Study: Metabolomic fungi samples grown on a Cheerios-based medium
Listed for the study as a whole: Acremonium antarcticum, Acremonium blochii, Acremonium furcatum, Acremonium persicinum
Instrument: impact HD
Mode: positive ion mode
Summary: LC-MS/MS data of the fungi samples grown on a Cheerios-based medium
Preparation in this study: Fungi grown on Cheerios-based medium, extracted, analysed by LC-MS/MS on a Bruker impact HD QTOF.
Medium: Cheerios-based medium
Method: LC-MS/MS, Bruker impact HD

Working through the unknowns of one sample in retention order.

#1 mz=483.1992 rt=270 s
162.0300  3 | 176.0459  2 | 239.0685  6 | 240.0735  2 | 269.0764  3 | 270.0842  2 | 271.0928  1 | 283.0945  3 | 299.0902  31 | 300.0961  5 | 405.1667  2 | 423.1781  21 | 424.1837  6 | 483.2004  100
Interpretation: The ion is C25H32NaO8+. This ion alone may not settle the call.

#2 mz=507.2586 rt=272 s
95.0484  19 "C6H7O+" | 99.0441  79 "C5H7O2+" | 107.0855  16 "C8H11+" | 109.0279  19 "C6H5O2+" | 117.0703  17 "C9H9+" | 127.0393  100 "C6H7O3+" | 133.1015  17 "C10H13+" | 145.1007  17 "C11H13+" | 173.1319  22 "C13H17+" | 202.0487  16 | 219.1748  16 "C15H23O+" | 437.2333  76 | 438.2357  17 | 451.2527  16
Interpretation: Ion formula probably C27H39O9+. Estimated probability 0.63.

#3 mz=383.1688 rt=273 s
93.0701  23 "C7H9+" | 105.0695  32 "C8H9+" | 107.0847  54 "C8H11+" | 109.1013  61 "C8H13+" | 113.0591  34 "C6H9O2+" | 123.1156  33 | 133.1013  100 "C10H13+" | 135.0802  23 "C9H11O+" | 141.1279  28 "C9H17O+" | 145.1016  39 "C11H13+" | 151.1116  45 "C10H15O+" | 173.1320  36 "C13H17+" | 219.1750  29 "C15H23O+ (C2H5NaO7 lost)" | 247.1708  22
Interpretation: Ion formula probably C17H28NaO8+. This spectrum alone may not be enough to confirm it. Estimated probability 0.61.

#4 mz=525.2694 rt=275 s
109.1015  44 "C8H13+" | 133.1007  41 "C10H13+" | 151.1116  48 "C10H15O+" | 169.0863  48 "C9H13O3+" | 173.1330  24 "C13H17+" | 191.1425  33 "C13H19O+" | 209.1541  46 "C13H21O2+" | 219.1750  19 "C15H23O+" | 247.1699  39 "C16H23O2+" | 265.1810  100 | 266.1843  19 | 283.1917  32 | 325.2018  25 "C18H29O5+" | 381.2279  33 "C21H33O6+ (C6H8O4 lost)"
Interpretation: Ion formula probably C27H41O10+. Estimated probability 0.53.

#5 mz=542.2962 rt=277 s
109.1003  48 "C8H13+" | 123.0413  36 | 133.1003  35 "C10H13+" | 151.1113  57 "C10H15O+" | 167.0315  29 | 169.0865  62 "C9H13O3+" | 191.1444  25 | 209.1526  39 | 247.1692  45 "C16H23O2+" | 265.1805  100 "C16H25O3+" | 266.1824  30 | 283.1920  38 | 381.2273  40 "C21H33O6+ (C6H11NO4 lost)" | 433.2198  47
Interpretation: Ion formula probably C27H44NO10+. Estimated probability 0.77.

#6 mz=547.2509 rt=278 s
167.0324  37 "C6H8NaO4+" | 243.1716  14 "C15H24NaO+" | 265.1813  8 | 287.1609  14 "C16H24NaO3+" | 305.1711  9 | 403.2094  12 "C21H32NaO6+ (C6H8O4 lost)" | 429.1899  14 "C24H29O7+ (C3H11NaO3 lost)" | 431.2057  65 "C24H31O7+ (C3H9NaO3 lost)" | 432.2093  16 | 433.2199  37 "C22H34NaO7+ (C5H6O3 lost)" | 434.2289  18 | 435.2332  9 | 545.2366  86 | 547.2517  100 "precursor"
Interpretation: Ion C27H40NaO10+, likely [M+Na]+ of C27H40O10; structure open. This scan alone may not settle the call. Estimated probability 0.85.

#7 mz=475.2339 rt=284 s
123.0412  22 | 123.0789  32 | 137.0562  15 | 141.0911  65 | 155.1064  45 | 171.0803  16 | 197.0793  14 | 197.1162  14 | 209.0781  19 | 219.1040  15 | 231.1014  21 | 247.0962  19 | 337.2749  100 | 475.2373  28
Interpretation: Ion formula probably C26H35O8+. This scan alone may not settle the call.

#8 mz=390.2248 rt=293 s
143.0849  20 "C11H11+" | 145.1000  17 | 155.0849  12 "C12H11+" | 157.1017  23 "C12H13+" | 159.1167  100 "C12H15+" | 160.1207  13 | 169.1009  11 "C13H13+" | 183.1168  16 "C14H15+" | 185.1324  81 "C14H17+" | 186.1354  12 | 187.1496  10 | 209.1309  13 | 211.1477  67 "C16H19+ (C4H14NNaO5 lost)" | 229.1585  23 "C16H21O+ (C4H12NNaO4 lost)"
Interpretation: Ion C20H33NNaO5+, likely [M+Na]+ of C20H33NO5; structure open. This ion alone may not settle the call. Estimated probability 0.80.

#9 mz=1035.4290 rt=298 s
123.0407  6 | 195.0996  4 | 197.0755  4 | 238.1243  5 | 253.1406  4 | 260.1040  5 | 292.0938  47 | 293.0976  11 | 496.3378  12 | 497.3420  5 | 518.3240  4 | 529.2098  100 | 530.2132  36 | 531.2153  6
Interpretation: The ion is C64H60N4NaO8+. Some main peaks are unassigned, so the spectrum may be mixed.

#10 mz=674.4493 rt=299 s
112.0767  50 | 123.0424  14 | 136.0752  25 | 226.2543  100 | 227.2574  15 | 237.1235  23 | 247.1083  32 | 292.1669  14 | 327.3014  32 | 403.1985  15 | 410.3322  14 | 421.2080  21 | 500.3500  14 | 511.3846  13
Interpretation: No formula scored well. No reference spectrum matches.

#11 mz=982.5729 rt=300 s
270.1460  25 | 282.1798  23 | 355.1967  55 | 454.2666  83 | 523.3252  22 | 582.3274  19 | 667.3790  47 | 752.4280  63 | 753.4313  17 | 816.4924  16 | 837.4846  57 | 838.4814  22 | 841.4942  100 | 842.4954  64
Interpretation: No formula scored well. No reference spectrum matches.

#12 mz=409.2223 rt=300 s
95.0854  26 "C7H11+" | 107.0848  23 "C8H11+" | 109.1004  41 "C8H13+" | 123.0799  27 "C8H11O+" | 123.1173  23 "C9H15+" | 133.1010  37 "C10H13+" | 141.1260  25 | 145.1005  30 "C11H13+" | 151.0747  39 "C9H11O2+" | 151.1117  28 "C10H15O+" | 169.0860  23 "C9H13O3+" | 191.1432  35 "C13H19O+" | 247.1702  28 "C16H23O2+ (C6H10O5 lost)" | 265.1801  100 "C16H25O3+ (C6H8O4 lost)"
Interpretation: Ion formula probably C22H33O7+. Estimated probability 0.70.

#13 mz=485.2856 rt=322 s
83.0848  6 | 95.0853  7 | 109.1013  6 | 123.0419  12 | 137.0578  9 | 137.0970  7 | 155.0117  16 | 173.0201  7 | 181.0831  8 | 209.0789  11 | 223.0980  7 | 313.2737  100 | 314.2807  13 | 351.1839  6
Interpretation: Fragments with one fitting formula: 109.1013 C8H13+, 95.0853 C7H11+. No formula scored well. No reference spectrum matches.

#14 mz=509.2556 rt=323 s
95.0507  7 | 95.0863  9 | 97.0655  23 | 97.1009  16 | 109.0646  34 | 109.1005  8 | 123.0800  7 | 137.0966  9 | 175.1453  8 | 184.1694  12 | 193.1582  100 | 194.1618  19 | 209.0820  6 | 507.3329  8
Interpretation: Fragments with one fitting formula: 123.0800 C8H11O+, 109.0646 C7H9O+, 97.1009 C7H13+. No formula scored well. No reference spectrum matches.

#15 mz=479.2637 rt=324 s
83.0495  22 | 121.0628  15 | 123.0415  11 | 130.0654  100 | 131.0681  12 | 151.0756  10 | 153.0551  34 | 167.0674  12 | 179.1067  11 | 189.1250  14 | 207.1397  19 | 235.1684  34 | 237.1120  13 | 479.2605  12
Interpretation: Fragments with one fitting formula: 153.0551 C8H9O3+, 151.0756 C9H11O2+, 130.0654 C9H8N+, 83.0495 C5H7O+. No formula scored well. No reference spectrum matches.

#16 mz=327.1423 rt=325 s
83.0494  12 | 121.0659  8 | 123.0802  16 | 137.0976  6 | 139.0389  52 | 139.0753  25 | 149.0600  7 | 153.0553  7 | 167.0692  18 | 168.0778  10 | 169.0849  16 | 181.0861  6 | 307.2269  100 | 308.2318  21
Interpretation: Ion formula probably C14H24NaO7+. This spectrum alone may not be enough to confirm it.

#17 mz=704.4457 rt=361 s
97.0656  4 "C6H9O+" | 123.0424  5 | 137.0566  3 | 181.0845  5 "C8H11N3O2+•" | 197.0810  5 "C10H13O4+" | 211.0941  3 "C9H16NaO4+" | 221.1140  3 | 255.1225  7 "C13H19O5+" | 295.1480  4 "C23H19+" | 313.1598  4 "C11H25N2O8+" | 329.1568  5 "C14H26NaO7+" | 349.1608  3 "C14H25N2O8+" | 387.1999  3 | 704.4461  100 "precursor"
Interpretation: Ion formula probably C36H63N3NaO9+. Estimated probability 0.56.
Candidates for C36H63N3O9 [M+Na]+, with the chance of each: 19% Enniatin A, CCC(C)C1C(=O)OC(C(C)C)C(=O)N(C)C(C(C)CC)C(=O)OC(C(C)C)C(=O)N(C)C(C(C)CC)C(=O)OC(C(C)C)C(=O)N1C | 6% CCC(C)C1OC(=O)C(C(C)C)N(C)C(=O)C(C(C)CC)OC(=O)C(C(C)C)N(C)C(=O)C(C(C)CC)OC(=O)C(C(C)C)N(C)C1=O | 5% Enniatin C, CC(C)CC1C(=O)OC(C(C)C)C(=O)N(C)C(CC(C)C)C(=O)OC(C(C)C)C(=O)N(C)C(CC(C)C)C(=O)OC(C(C)C)C(=O)N1C | 70% something else

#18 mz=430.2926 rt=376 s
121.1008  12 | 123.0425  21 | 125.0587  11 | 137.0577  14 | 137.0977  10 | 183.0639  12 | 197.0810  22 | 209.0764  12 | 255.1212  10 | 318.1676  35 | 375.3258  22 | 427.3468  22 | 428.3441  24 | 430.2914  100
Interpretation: Fragments with one fitting formula: 121.1008 C9H13+. No formula scored well. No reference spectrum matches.

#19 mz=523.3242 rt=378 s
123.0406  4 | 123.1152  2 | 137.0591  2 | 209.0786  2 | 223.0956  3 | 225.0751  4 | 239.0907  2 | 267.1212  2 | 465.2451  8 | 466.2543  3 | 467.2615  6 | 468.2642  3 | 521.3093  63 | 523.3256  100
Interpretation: Precursor loses C4H8 to 467.2615. No formula scored well. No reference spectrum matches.

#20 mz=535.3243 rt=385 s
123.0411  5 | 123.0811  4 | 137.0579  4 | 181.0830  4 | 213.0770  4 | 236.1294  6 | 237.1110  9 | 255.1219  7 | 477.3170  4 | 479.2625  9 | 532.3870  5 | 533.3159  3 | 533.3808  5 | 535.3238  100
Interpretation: Ion formula probably C28H48NaO8+. This scan alone may not settle the call.

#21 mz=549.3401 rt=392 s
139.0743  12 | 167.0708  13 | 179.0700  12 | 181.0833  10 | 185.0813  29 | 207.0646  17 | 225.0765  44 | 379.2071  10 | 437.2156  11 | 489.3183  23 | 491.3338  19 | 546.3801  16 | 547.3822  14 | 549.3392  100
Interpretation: Precursor loses C2H4O2 to 489.3183. Fragments with one fitting formula: 167.0708 C9H11O3+. No formula scored well. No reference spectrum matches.

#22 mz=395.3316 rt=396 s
69.0696  58 "C5H9+" | 109.1012  61 "C8H13+" | 157.1014  76 "C12H13+" | 159.1166  49 "C12H15+" | 183.1160  44 "C14H15+" | 185.1324  49 "C14H17+" | 197.1319  58 "C15H17+ (C13H26O lost)" | 199.1485  58 "C15H19+ (C13H24O lost)" | 211.1493  100 | 213.1660  45 | 223.1486  46 "C17H19+ (C11H24O lost)" | 251.1804  60 "C19H23+ (C9H20O lost)" | 253.1950  64 "C19H25+ (C9H18O lost)" | 268.1828  45 "C19H24O+•"
Interpretation: The ion is C28H43O+. Class: Steroids and steroid derivatives. Estimated probability 1.00.
Candidates, with the chance of each: 16% Cerevisterol, CC(C)C(C)C=CC(C)C1CCC2C3=CC(O)C4(O)CC(O)CCC4(C)C3CCC21C as [M+H-2H2O]+ | 14% ergosta-5,7,22,24(28)-tetraen-3beta-ol, C=C(C=CC(C)C1CCC2C3=CC=C4CC(O)CCC4(C)C3CCC21C)C(C)C as [M+H]+ | 6% 2beta,3beta,12alpha-trihydroxyergosta-7,22-diene, CC(C)C(C)C=CC(C)C1CCC2C3=CCC4CC(O)C(O)CC4(C)C3CC(O)C21C as [M+H-2H2O]+ | 64% something else

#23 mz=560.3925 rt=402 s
123.0412  5 | 190.1246  7 | 197.0802  8 "C10H13O4+" | 236.1280  11 "C13H18NO3+" | 252.1223  5 "C13H18NO4+" | 254.1390  14 "C13H20NO4+" | 305.1726  6 "C16H26NaO4+" | 388.2475  16 | 448.2680  15 "C23H39NNaO6+ (C8H16 lost)" | 498.3550  6 "C29H49NNaO4+ (C2H6O2 lost)" | 500.3729  31 "C31H50NO4+ (H5NaO2 lost)" | 501.3767  9 | 558.3786  13 | 560.3932  100 "precursor"
Interpretation: Ion C31H55NNaO6+, likely [M+Na]+ of C31H55NO6; structure open. Estimated probability 0.81.

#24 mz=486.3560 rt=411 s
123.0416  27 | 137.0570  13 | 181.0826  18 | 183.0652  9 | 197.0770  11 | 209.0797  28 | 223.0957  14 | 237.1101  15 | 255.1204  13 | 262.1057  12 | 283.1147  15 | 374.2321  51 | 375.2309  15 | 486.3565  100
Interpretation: No formula scored well. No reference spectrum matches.

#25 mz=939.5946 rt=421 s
123.0417  7 | 164.0807  2 | 181.0837  3 "C8H14NaO3+" | 195.0995  2 "C9H16NaO3+" | 209.0815  4 | 251.1242  2 | 255.1180  4 | 283.1158  3 "C12H20NaO6+" | 295.1505  2 | 323.1490  2 "C17H23O6+" | 335.1842  2 | 343.1742  2 "C17H27O7+" | 937.4601  2 | 939.5960  100 "precursor"
Interpretation: Tentatively CC(C)(C)c1cc(CCC(=O)OCC(CO)(COC(=O)CCc2cc(C(C)(C)C)c(O)c(C(C)(C)C)c2)COC(=O)CCc2cc(C(C)(C)C)c(O)c(C(C)(C)C)c2)cc(C(C)(C)C)c1O (C56H84O10, [M+Na]+). This ion alone may not settle the call. Estimated probability 0.53.

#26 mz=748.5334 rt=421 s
123.0409  28 | 137.0576  20 | 181.0835  26 "C8H14NaO3+" | 195.0983  23 "C9H16NaO3+" | 197.0772  37 | 209.0806  22 | 211.0970  20 "C11H15O4+" | 237.1093  20 "C11H18NaO4+" | 255.1202  38 "C11H20NaO5+" | 267.1210  20 "C12H20NaO5+" | 295.1545  19 "C16H23O5+" | 329.1564  32 "C14H26NaO7+" | 387.1993  24 "C17H32NaO8+" | 748.5323  100 "precursor"
Interpretation: Probably HexCer 35:3;O3, C41H75NO9, as [M+Na]+. This ion alone may not settle the call. Estimated probability 0.83.

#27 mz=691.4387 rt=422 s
123.0434  5 | 205.0863  8 "C12H13O3+" | 223.0964  5 "C12H15O4+" | 233.0801  10 "C13H13O4+" | 251.0913  28 "C13H15O5+" | 269.1021  30 "C13H17O6+" | 325.1651  7 "C17H25O6+" | 519.2920  8 "C27H44NaO8+ (C10H20O2 lost)" | 579.3139  6 "C29H48NaO10+ (C8H16 lost)" | 631.4199  19 | 632.4222  7 | 688.4767  21 | 689.4823  13 | 691.4404  100 "precursor"
Interpretation: Ion C37H64NaO10+, likely [M+Na]+ of C37H64O10; structure open. Estimated probability 0.76.

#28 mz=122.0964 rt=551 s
77.0394  4 "C6H5+ (C2H7N lost)" | 78.0359  1 | 79.0539  11 "C6H7+ (C2H5N lost)" | 81.0696  3 "C6H9+ (C2H3N lost)" | 91.0532  1 | 92.0509  1 | 94.0657  1 "C6H8N+ (C2H4 lost)" | 95.0499  3 | 105.0456  6 | 106.0652  28 "C7H8N+ (CH4 lost)" | 107.0726  19 "C7H9N+•" | 108.0761  3 | 120.0795  8 | 122.0962  100 "precursor"
Interpretation: Ion C8H12N+, likely [M+H]+ of C8H11N; structure open. Estimated probability 0.89.
Candidates for C8H11N [M+H]+, with the chance of each: 21% 2,4,6-Trimethylpyridine, Cc1cc(C)nc(C)c1 | 4% 3,5-Xylidine, Cc1cc(C)cc(N)c1 | 3% 2,3-Xylidine, Cc1cccc(N)c1C | 3% 2,4-Dimethylaniline, Cc1ccc(N)c(C)c1 | 69% something else
